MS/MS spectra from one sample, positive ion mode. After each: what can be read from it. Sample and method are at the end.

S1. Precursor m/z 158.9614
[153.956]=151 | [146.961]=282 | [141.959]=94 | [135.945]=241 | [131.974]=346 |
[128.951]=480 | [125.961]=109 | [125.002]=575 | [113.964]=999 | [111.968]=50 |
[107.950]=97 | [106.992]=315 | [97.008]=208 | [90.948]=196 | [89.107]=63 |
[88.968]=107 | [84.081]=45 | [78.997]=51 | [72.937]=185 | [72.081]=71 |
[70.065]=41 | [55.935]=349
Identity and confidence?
Reads as inorganic or metal-containing ion. Elutes at 1.6 min.

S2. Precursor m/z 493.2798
[493.282]=999 C28H37N4O4+ precursor | [464.252]=116 C27H34N3O4+ (CH3N lost) | [356.374]=69 | [251.071]=86 C16H11O3+ | [248.853]=85 |
[240.171]=89 C12H22N3O2+ | [212.174]=90 C11H22N3O+ | [198.161]=102 C10H20N3O+ | [188.176]=142 C9H22N3O+ | [170.153]=72 C10H20NO+ |
[155.118]=91 C8H15N2O+ | [140.069]=85 C5H8N4O+• | [129.138]=307 C7H17N2+ | [129.103]=70 C6H13N2O+ | [124.087]=80 C6H10N3+ |
[112.112]=366 C7H14N+ | [98.097]=77 C6H12N+ | [89.060]=95 | [86.097]=130 C5H12N+ | [84.081]=260 C5H10N+ |
[72.081]=120 C4H10N+ | [70.066]=137 C4H8N+
What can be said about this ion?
[M+H]+ of C28H36N4O4; a weak lead is O=C1C2c3cc(ccc3OC2c2ccc(O)cc2)C2CC(O)=NCCCN1CCCCNCCCN2 or something close to it. Likely class: 2-arylbenzofuran flavonoids. Elutes at 1.6 min.
Structure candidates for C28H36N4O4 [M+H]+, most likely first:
O=C1C2c3cc(ccc3OC2c2ccc(O)cc2)C2CC(O)=NCCCN1CCCCNCCCN2 (36%)
O=C1CC2NCCCNCCCCN(CCCN1)C(=O)C1c3c(cccc32)OC1c1ccc(O)cc1 (12%)
O=C1CC2NCCCNCCCCN(CCCN1)C(=O)C=Cc1ccc(O)c(c1)Oc1ccc2cc1 (9%)
O=C1CC2NCCCCNCCCN(CCCN1)C(=O)C1c3cc2ccc3OC1c1ccc(O)cc1 (6%)
not listed (37%)

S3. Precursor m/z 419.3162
[187.180]=58 | [149.023]=383 C8H5O3+ | [113.090]=83 | [112.087]=999 | [95.060]=118 |
[86.097]=62 | [85.101]=239 C6H13+ | [84.081]=62 | [72.081]=73 | [71.086]=352 C5H11+ |
[70.065]=76 | [57.070]=182 C4H9+
Best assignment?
C26H43O4+; most likely C26H42O4 as [M+H]+. No structure assigned. Elutes at 1.6 min.
Structure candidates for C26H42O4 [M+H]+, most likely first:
Diisononyl phthalate, CC(C)CCCCCCOC(=O)c1ccccc1C(=O)OCCCCCCC(C)C (20%)
Maxacalcitol, C=C1C(=CC=C2CCCC3(C)C2CCC3C(C)OCCC(C)(C)O)CC(O)CC1O (7%)
Dinonyl phthalate, CCCCCCCCCOC(=O)c1ccccc1C(=O)OCCCCCCCCC (6%)
Octyl decyl phthalate, CCCCCCCCCCOC(=O)c1ccccc1C(=O)OCCCCCCCC (6%)
CC(C)CCCCCCCOC(=O)c1ccccc1C(=O)OCCCCCC(C)C (3%)
not listed (58%)

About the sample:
Source: Rattus norvegicus
Acquired on: Q Exactive
Preparation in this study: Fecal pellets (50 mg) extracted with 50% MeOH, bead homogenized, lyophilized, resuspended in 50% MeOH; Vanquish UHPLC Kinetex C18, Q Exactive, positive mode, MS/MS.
Material: feces
Study: ONR RatStudy
Tags: Sleep Deprivation
